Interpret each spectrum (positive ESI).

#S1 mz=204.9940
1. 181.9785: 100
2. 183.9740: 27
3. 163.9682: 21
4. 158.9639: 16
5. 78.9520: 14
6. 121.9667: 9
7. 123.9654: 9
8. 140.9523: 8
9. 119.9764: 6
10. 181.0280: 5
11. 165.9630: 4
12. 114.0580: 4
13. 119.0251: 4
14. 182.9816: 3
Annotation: Reads as inorganic or metal-containing ion. tR 3.0 min.

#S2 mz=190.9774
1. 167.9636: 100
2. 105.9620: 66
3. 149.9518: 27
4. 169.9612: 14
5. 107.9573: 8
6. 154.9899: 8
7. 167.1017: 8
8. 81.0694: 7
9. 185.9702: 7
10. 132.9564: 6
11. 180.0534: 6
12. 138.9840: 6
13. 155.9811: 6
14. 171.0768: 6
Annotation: Reads as inorganic or metal-containing ion. tR 4.4 min.

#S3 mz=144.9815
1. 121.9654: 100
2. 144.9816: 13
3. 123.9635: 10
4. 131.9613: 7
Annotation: Reads as inorganic or metal-containing ion. tR 5.3 min.

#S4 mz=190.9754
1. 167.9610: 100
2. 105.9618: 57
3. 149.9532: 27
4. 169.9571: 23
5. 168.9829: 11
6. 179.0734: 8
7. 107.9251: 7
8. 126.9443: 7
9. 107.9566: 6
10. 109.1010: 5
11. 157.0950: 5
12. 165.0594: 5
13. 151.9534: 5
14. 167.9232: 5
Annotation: Reads as inorganic or metal-containing ion. tR 5.0 min.

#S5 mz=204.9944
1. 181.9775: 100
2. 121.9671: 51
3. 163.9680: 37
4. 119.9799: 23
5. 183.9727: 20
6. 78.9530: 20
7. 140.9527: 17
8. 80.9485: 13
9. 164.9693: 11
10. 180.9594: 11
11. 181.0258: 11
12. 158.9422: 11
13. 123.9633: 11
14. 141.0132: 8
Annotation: Reads as inorganic or metal-containing ion. This scan alone may not settle the call. tR 2.6 min.

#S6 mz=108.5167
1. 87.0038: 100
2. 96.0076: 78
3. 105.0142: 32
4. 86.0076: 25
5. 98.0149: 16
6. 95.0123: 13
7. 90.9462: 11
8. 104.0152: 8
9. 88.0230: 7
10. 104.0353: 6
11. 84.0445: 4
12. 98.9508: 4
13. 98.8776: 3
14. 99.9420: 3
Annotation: No confident match or formula. tR 4.3 min.

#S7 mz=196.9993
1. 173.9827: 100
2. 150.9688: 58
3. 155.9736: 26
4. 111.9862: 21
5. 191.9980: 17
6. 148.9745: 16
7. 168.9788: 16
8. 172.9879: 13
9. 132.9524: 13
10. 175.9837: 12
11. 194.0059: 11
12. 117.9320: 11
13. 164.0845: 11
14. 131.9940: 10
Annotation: Reads as inorganic or metal-containing ion. This scan alone may not settle the call. tR 3.2 min.

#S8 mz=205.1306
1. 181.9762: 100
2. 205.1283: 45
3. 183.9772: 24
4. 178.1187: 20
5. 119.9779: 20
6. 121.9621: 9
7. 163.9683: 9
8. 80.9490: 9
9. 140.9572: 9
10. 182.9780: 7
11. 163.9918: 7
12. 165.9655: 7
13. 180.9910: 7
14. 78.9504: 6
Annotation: Tentative composition C10H18N2NaO+. This scan alone may not settle the call. Some main peaks are unassigned, so the spectrum may be mixed. tR 2.7 min.

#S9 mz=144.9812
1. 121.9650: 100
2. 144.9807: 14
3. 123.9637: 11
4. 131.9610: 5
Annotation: Reads as inorganic or metal-containing ion. tR 4.8 min.

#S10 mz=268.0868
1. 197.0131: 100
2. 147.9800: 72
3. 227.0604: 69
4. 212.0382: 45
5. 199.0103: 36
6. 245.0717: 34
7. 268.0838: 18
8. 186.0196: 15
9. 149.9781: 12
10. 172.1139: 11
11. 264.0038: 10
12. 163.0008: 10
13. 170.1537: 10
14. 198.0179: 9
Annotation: Not annotated. tR 3.3 min.

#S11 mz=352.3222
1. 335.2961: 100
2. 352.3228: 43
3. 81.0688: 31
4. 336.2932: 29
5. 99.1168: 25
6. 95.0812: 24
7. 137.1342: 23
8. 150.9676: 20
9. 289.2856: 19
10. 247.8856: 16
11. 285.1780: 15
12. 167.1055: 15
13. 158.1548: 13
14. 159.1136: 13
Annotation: Mass differences fit NH3 to 335.2961. tR 5.4 min.

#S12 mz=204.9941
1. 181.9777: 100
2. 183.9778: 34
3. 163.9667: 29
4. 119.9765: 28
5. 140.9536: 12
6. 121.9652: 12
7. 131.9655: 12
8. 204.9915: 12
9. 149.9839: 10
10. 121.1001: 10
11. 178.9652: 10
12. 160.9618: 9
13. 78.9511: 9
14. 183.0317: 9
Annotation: Reads as inorganic or metal-containing ion. This scan alone may not settle the call. tR 4.9 min.

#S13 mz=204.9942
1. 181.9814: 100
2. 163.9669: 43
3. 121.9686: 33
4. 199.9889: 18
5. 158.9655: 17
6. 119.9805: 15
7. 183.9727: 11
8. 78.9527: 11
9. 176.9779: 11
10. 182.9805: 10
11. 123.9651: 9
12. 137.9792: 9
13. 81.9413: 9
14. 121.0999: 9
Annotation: Reads as inorganic or metal-containing ion. This scan alone may not settle the call. tR 5.4 min.

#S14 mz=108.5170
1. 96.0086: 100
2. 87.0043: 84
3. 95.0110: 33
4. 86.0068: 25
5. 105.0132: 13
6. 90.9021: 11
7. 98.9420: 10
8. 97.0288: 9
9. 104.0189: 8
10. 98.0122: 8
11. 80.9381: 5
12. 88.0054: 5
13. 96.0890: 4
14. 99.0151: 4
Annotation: Unknown. tR 4.9 min.

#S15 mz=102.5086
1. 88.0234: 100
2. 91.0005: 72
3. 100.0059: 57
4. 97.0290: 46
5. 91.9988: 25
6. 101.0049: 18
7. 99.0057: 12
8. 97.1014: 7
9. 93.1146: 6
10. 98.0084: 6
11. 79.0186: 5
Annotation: Unknown. tR 4.2 min.

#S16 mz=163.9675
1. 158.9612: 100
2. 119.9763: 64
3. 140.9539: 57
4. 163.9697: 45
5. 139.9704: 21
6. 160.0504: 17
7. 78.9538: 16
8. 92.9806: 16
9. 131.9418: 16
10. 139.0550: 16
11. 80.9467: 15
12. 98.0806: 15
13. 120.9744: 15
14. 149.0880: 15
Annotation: Mass differences fit CH4O to 131.9418. tR 3.1 min.

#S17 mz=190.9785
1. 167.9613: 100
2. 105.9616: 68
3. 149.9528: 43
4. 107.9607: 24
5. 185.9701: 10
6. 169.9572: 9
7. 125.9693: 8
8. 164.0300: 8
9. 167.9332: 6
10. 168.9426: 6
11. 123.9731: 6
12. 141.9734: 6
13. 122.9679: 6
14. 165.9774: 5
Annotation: Reads as inorganic or metal-containing ion. tR 2.7 min.

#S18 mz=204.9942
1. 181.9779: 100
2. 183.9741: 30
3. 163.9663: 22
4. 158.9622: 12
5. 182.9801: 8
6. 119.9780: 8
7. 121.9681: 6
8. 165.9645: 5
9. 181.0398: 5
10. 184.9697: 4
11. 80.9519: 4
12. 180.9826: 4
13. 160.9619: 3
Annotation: Reads as inorganic or metal-containing ion. tR 3.8 min.

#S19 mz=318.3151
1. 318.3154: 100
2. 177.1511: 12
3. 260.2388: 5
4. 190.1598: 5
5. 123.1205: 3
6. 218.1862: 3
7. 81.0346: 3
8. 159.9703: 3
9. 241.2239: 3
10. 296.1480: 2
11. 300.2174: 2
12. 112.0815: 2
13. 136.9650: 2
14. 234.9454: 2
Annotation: Tentative composition C22H40N+. tR 5.3 min.

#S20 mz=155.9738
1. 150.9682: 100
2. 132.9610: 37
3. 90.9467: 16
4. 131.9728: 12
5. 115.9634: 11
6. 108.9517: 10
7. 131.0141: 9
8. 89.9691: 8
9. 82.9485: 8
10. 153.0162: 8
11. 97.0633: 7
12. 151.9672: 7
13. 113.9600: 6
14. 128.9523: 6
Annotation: Reads as inorganic or metal-containing ion. This scan alone may not settle the call. tR 3.6 min.

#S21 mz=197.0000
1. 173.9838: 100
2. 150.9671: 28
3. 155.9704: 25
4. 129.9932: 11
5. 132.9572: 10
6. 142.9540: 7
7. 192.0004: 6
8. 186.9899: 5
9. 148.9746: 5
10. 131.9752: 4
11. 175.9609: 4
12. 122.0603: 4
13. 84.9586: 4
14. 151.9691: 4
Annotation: Reads as inorganic or metal-containing ion. tR 2.5 min.

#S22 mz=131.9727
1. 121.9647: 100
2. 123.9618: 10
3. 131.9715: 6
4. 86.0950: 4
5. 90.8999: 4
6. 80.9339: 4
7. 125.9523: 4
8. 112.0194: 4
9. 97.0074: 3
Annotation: Reads as inorganic or metal-containing ion. tR 4.4 min.

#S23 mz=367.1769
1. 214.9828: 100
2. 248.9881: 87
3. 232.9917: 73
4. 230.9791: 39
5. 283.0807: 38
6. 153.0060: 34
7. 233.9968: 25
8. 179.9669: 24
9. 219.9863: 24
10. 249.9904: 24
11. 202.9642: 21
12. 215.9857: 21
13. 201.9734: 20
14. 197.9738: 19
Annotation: Not annotated. tR 4.6 min.

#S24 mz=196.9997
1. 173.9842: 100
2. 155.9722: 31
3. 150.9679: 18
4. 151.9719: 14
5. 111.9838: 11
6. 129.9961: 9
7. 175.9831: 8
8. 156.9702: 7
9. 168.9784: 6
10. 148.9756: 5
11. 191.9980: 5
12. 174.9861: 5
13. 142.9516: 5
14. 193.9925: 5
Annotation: Reads as inorganic or metal-containing ion. This scan alone may not settle the call. tR 3.8 min.

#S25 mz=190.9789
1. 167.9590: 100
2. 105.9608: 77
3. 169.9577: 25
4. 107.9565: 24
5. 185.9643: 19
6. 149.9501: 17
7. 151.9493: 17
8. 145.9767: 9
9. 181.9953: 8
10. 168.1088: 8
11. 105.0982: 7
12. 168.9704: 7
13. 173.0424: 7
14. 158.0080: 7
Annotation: Reads as inorganic or metal-containing ion. This scan alone may not settle the call. tR 4.9 min.

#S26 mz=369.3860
1. 369.3841: 100 <precursor>
2. 324.3261: 97 <C21H42NO+ loss of C2H7N>
3. 325.3414: 12
4. 326.3327: 12
5. 109.1000: 10 <C8H13+>
6. 214.9833: 9
7. 83.0851: 8 <C6H11+>
8. 291.1958: 8
9. 345.0449: 8
10. 200.9710: 8
11. 304.9238: 8
12. 323.9268: 8
13. 149.9340: 7
14. 333.2719: 7
Annotation: Tentative composition C23H49N2O+. This scan alone may not settle the call. tR 4.7 min.
Candidates for C23H48N2O [M+H]+, with the chance of each: Stearamidopropyl dimethylamine, CCCCCCCCCCCCCCCCCC(=O)NCCCN(C)C: 0.34 | N-[3-(dimethylamino)propyl]-16-methylheptadecanamide, CC(C)CCCCCCCCCCCCCCC(=O)NCCCN(C)C: 0.09 | other: 0.57

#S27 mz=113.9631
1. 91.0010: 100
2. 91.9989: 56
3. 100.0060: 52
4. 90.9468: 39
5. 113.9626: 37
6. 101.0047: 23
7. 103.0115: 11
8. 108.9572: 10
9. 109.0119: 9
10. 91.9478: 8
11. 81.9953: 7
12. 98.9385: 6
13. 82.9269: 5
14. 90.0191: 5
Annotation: Reads as inorganic or metal-containing ion. This scan alone may not settle the call. tR 2.9 min.

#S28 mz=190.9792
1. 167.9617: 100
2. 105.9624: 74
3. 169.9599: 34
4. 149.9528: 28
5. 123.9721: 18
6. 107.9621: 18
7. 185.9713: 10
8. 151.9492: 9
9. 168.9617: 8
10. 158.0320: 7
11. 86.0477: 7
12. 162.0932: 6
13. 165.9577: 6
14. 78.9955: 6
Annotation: Reads as inorganic or metal-containing ion. tR 3.4 min.

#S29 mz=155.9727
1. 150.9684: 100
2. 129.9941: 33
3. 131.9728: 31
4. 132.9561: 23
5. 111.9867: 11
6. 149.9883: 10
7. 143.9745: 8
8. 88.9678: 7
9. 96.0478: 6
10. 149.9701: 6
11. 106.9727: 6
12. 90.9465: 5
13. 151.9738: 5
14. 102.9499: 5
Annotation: Reads as inorganic or metal-containing ion. tR 4.7 min.

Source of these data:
Acquired on: maXis
Sample metadata: run type: blank; method: reverse phase C18, ESI positive, maXis II
Title: twin study
Accession: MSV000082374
